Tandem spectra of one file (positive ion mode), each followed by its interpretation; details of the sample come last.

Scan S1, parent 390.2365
110.072   20 = C5H8N3+
120.081   38 = C8H10N+
130.063   19
132.081   41 = C9H10N+
183.148   19 = C10H19N2O+
188.143   100 = C13H18N+
229.152   22 = C11H21N2O3+ (loss of C10H11NO)
231.148   20 = C14H19N2O+ (loss of C7H13NO3)
245.163   23 = C15H21N2O+ (loss of C6H11NO3)
277.153   42 = C15H21N2O3+ (loss of C6H11NO)
Annotation: Best ion formula, uncertain: C21H32N3O4+. This scan alone may not settle the call. Observed at 4.2 min.

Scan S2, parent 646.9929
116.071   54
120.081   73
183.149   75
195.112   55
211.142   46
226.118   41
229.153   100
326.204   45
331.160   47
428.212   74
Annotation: By mass alone: 116.071 C5H10NO2+. Observed at 4.2 min.

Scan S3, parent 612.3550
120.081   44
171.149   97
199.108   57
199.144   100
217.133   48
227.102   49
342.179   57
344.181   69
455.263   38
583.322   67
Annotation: No annotation. Observed at 4.3 min.

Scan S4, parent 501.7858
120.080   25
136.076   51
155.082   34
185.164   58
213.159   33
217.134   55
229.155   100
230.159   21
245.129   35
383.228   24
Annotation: Unknown. Observed at 4.3 min.

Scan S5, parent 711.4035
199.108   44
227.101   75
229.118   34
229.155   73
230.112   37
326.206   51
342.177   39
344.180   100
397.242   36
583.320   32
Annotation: Unassigned. Observed at 4.4 min.

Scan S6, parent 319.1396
108.056   35 = C5H6N3+
110.076   26
146.034   100 = C7H4N3O+ (loss of C8H15NO3)
148.049   41
163.060   58 = C7H7N4O+ (loss of C8H12O3)
186.106   24
231.123   83 = C12H15N4O+ (loss of C3H4O3)
233.138   23 = C12H17N4O+ (loss of C3H2O3)
277.132   77 = C13H17N4O3+ (loss of C2H2O)
278.131   30
Annotation: Best ion formula, uncertain: C15H19N4O4+. This scan alone may not settle the call. Observed at 4.4 min.

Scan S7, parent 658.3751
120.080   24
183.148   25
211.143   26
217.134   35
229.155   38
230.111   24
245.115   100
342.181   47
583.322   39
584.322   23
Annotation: No confident match or formula. Observed at 4.5 min.

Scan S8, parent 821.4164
183.149   14 = C10H19N2O+
230.113   14
337.221   36
365.218   20
429.213   20
457.208   28
577.298   16
793.423   43 = C40H57N8O9+ (loss of CO)
794.423   22
821.415   100 = C41H57N8O10+ precursor
Annotation: C41H57N8O10+; most likely C41H56N8O10 as [M+H]+. No structure assigned. Observed at 4.5 min.

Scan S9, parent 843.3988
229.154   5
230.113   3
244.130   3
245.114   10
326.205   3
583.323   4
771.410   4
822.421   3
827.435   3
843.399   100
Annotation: C41H56N8NaO10+; most likely C41H56N8O10 as [M+Na]+. No structure assigned. This ion alone may not settle the call. Observed at 4.5 min.

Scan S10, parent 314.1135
140.050   6 = C10H6N+ (loss of C6H10N2O4)
167.061   100 = C11H7N2+ (loss of C5H9NO4)
168.063   13
185.071   89 = C11H9N2O+ (loss of C5H7NO3)
186.074   11
195.054   17 = C12H7N2O+ (loss of C4H9NO3)
213.066   29 = C12H9N2O2+ (loss of C4H7NO2)
214.068   6
250.098   16 = C15H12N3O+ (loss of CH2O2 + H2O)
268.107   14 = C15H14N3O2+ (loss of CH2O2)
Annotation: Tentatively CC(O)C(NC(=O)c1cc2c(cn1)[nH]c1ccccc12)C(=O)O (C16H15N3O4, [M+H]+). Observed at 4.6 min.
Structure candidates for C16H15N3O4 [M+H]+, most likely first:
  CC(O)C(NC(=O)c1cc2c(cn1)[nH]c1ccccc12)C(=O)O 0.61
  CC(O)C(NC(=O)c1nccc2c1[nH]c1ccccc12)C(=O)O (in silico) 0.04
  none of these 0.35

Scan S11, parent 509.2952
110.070   13 = C5H8N3+
116.071   28 = C5H10NO2+
156.101   35
183.148   15 = C10H19N2O+
211.145   11 = C11H19N2O2+
229.154   26 = C11H21N2O3+
253.153   12
281.149   100 = C14H21N2O4+
282.153   17
326.207   13 = C16H28N3O4+ (loss of C9H13NO3)
Annotation: C25H41N4O7+; most likely C25H40N4O7 as [M+H]+. No structure assigned. Class: Polypeptides. This scan alone may not settle the call. Observed at 4.6 min.

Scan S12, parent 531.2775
183.148   8
229.156   12
251.137   11
321.141   13
348.188   17
388.221   9
418.193   13
419.194   9
434.224   11 = C20H33N3NaO6+ (loss of C5H7NO)
531.278   100 = C25H40N4NaO7+ precursor
Annotation: C25H40N4NaO7+; most likely C25H40N4O7 as [M+Na]+. No structure assigned. This scan alone may not settle the call. Observed at 4.6 min.

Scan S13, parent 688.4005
183.149   64 = C10H19N2O+
211.144   77 = C11H19N2O2+
222.124   58 = C11H16N3O2+
229.155   24 = C11H21N2O3+
250.117   100
326.206   56
363.201   51
364.205   24
573.336   28
688.398   32 = C34H54N7O8+ precursor
Annotation: Best ion formula, uncertain: C34H54N7O8+. Observed at 4.6 min.

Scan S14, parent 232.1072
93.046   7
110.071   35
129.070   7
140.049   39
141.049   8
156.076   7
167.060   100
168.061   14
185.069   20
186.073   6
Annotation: Candidate ion formulas, none certain: C12H14N3O2+, score 0.75. If right, neutral C12H13N3O2, [M+H]+. Under C12H14N3O2+: fragments: 185.069 C11H9N2O+, 167.060 C11H7N2+, 156.076 C6H10N3O2+, 140.049 C10H6N+, 129.070 C10H9+, 110.071 C5H8N3+, 93.046 C5H5N2+. Observed at 4.7 min.

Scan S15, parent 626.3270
183.149   54 = C10H19N2O+
211.143   50 = C11H19N2O2+
229.154   14 = C11H21N2O3+
273.134   87
274.138   14
301.129   51
326.205   16
398.179   18
623.031   100
624.034   41
Annotation: C31H44N7O7+; most likely C31H43N7O7 as [M+H]+. No structure assigned. Observed at 4.7 min.

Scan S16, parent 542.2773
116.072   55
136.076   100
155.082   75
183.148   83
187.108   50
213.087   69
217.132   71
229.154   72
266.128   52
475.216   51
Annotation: By mass alone: 116.072 C5H10NO2+. Observed at 4.7 min.

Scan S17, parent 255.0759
105.074   12
154.064   38 = C11H8N+ (loss of C3H3NO3)
177.094   12
181.075   98 = C12H9N2+ (loss of C2H2O3)
182.064   17
182.082   12
209.070   87 = C13H9N2O+ (loss of CH2O2)
210.072   19
213.078   13
227.080   100 = C13H11N2O2+ (loss of CO)
Annotation: C14H11N2O3+; most likely C14H10N2O3 as [M+H]+. No structure assigned. Observed at 4.7 min.

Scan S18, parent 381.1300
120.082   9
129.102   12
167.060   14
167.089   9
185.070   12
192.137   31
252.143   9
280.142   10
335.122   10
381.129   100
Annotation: Unknown. Observed at 4.8 min.

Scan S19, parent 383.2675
100.077   3
119.049   24 = C8H7O+
129.100   3
192.138   100 = C12H18NO+ (loss of C12H17NO)
193.141   14
222.063   5
240.079   4
267.084   5
268.069   3
335.151   4
Annotation: Tentatively DEET, CCN(CC)C(=O)c1cccc(C)c1 (C12H17NO, [2M+H]+). This ion alone may not settle the call. Observed at 4.8 min.

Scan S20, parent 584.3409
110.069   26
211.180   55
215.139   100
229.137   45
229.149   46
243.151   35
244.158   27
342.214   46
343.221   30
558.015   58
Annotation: Unassigned. Observed at 4.9 min.

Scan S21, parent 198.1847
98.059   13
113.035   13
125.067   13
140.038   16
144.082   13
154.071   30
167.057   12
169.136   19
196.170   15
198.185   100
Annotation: Best ion formula, uncertain: C12H24NO+. Much of the strong signal is not assigned to this ion. Observed at 4.9 min.

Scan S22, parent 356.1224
110.072   21 = C5H8N3+
167.060   37 = C11H7N2+ (loss of C7H11NO5)
185.071   89 = C11H9N2O+ (loss of C7H9NO4)
195.054   100 = C12H7N2O+ (loss of C6H11NO4)
199.088   33 = C12H11N2O+ (loss of C6H7NO4)
213.065   38 = C12H9N2O2+ (loss of C6H9NO3)
264.112   41 = C16H14N3O+ (loss of C2H4O4)
292.107   87 = C17H14N3O2+ (loss of CH2O2 + H2O)
310.118   47 = C17H16N3O3+ (loss of CH2O2)
338.111   28 = C18H16N3O4+ (loss of H2O)
Annotation: C18H18N3O5+; most likely C18H17N3O5 as [M+H]+. No structure assigned. This scan alone may not settle the call. Observed at 5.0 min.
Structure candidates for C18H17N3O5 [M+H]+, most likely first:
  CC(C)C(NC(=O)c1nc(C(=O)O)cc2c1[nH]c1ccccc12)C(=O)O (in silico) 0.17
  none of these 0.83

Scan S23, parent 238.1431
108.080   9 = C7H10N+ (loss of C6H10O3)
109.066   19 = C7H9O+ (loss of C6H11NO2)
119.086   11 = C9H11+ (loss of C4H9NO3)
136.112   39 = C9H14N+ (loss of C4H6O3)
148.076   26 = C9H10NO+ (loss of C4H10O2)
149.083   9
150.128   15 = C10H16N+ (loss of C3H4O3)
178.122   100 = C11H16NO+ (loss of C2H4O2)
179.125   20
238.145   13 = C13H20NO3+ precursor
Annotation: C13H20NO3+; most likely C13H19NO3 as [M+H]+. No structure assigned. Observed at 5.0 min.

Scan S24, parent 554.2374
185.070   7 = C11H9N2O+
195.057   8 = C12H7N2O+
213.068   10
229.155   8 = C11H21N2O3+
263.142   8 = C19H19O+
264.112   100
265.115   16
280.145   7 = C17H18N3O+
292.108   47 = C17H14N3O2+
293.111   24 = C14H17N2O5+
Annotation: Best ion formula, uncertain: C31H32N5O5+. Observed at 5.1 min.

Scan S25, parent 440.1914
167.060   9 = C11H7N2+
185.071   22 = C11H9N2O+
195.055   10 = C12H7N2O+
213.066   17 = C12H9N2O2+
224.082   5 = C13H10N3O+
266.129   4 = C16H16N3O+ (loss of C6H10N2O4)
280.144   100 = C17H18N3O+ (loss of C5H8N2O4)
281.147   26
282.148   4
308.138   8
Annotation: C22H26N5O5+; most likely C22H25N5O5 as [M+H]+. No structure assigned. Observed at 5.1 min.
Structure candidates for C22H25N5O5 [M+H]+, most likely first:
  CC(C)CC(NC(=O)c1cc2c(cn1)[nH]c1ccccc12)C(=O)NC(CC(N)=O)C(=O)O (in silico) 0.18
  none of these 0.82

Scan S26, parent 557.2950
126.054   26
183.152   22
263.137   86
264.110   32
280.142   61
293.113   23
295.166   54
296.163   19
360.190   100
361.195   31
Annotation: Unassigned. Observed at 5.1 min.

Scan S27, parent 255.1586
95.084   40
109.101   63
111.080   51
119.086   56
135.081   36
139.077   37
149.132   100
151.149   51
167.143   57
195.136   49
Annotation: Losses from the precursor: C2H4O2 to 195.136, C6H10O4 to 109.101. Observed at 5.1 min.

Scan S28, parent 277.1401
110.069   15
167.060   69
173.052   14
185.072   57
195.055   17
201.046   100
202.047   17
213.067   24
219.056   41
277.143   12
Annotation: Best ion formula, uncertain: C14H22NaO4+. This ion alone may not settle the call. Much of the strong signal is not assigned to this ion. Observed at 5.1 min.

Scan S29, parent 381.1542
105.033   100 = C7H5O+
106.037   8
110.071   7
146.035   11
163.061   6 = C6H11O5+
231.123   31
267.084   6
280.146   7
337.164   5 = C16H26NaO6+ (loss of CO2)
381.154   26 = C17H26NaO8+ precursor
Annotation: Best ion formula, uncertain: C17H26NaO8+. The call may need more than this one scan. Observed at 5.2 min.

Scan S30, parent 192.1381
91.054   92 = C7H7+ (loss of C5H11NO)
107.049   14 = C7H7O+ (loss of C5H11N)
118.065   13 = C8H8N+ (loss of C4H10O)
119.050   100 = C8H7O+ (loss of C4H11N)
120.053   12
135.046   10
149.081   8
151.051   8
164.075   9
192.138   21 = C12H18NO+ precursor
Annotation: C12H18NO+; most likely C12H17NO as [M+H]+. No structure assigned. This scan alone may not settle the call. Observed at 5.3 min.
Structure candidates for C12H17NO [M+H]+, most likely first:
  DEET, CCN(CC)C(=O)c1cccc(C)c1 0.21
  none of these 0.79

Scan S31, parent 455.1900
167.060   7 = C11H7N2+
185.071   19 = C11H9N2O+
195.054   13 = C12H7N2O+
212.082   18 = C12H10N3O+
213.066   23 = C12H9N2O2+
262.133   7 = C17H16N3+ (loss of C6H11NO6)
280.144   100 = C17H18N3O+ (loss of C6H9NO5)
281.146   20
296.102   17 = C16H14N3O3+ (loss of C7H13NO3)
308.139   5 = C18H18N3O2+ (loss of C5H9NO4)
Annotation: Best ion formula, uncertain: C23H27N4O6+. Observed at 5.3 min.

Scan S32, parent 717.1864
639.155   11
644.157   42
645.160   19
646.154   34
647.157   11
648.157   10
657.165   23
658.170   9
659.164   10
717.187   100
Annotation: Losses from the precursor: C2H4O2 to 657.165. Candidate ion formulas, none certain: C43H29N2O9+, score 0.10. Observed at 5.4 min.

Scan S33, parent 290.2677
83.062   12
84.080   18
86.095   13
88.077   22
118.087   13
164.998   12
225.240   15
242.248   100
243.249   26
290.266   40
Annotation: Best ion formula, uncertain: C16H36NO3+. Observed at 5.4 min.

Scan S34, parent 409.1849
167.060   14 = C11H7N2+
168.064   3
185.070   20 = C11H9N2O+
195.053   10
213.065   21 = C12H9N2O2+ (loss of C10H16N2O2)
248.118   15 = C16H14N3+ (loss of C6H11NO4)
249.121   7
266.128   100 = C16H16N3O+ (loss of C6H9NO3)
267.131   28
294.121   6 = C17H16N3O2+ (loss of C5H9NO2)
Annotation: [M+H]+ of C22H24N4O4; a weak lead is CC(C)C(NC(=O)c1cc2c(cn1)[nH]c1ccccc12)C(=O)N1CCCC1C(=O)O or something close to it. Observed at 5.5 min.
Structure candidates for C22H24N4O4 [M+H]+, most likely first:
  CC(C)C(NC(=O)c1cc2c(cn1)[nH]c1ccccc12)C(=O)N1CCCC1C(=O)O 0.61
  none of these 0.39

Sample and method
Source given for the study: environmental samples
MS platform: maXis
Preparation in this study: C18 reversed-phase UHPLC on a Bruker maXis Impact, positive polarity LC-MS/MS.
Setting: cave
Material: bacterial isolate
Dataset: Cave Bacteria Metabolic Profiling
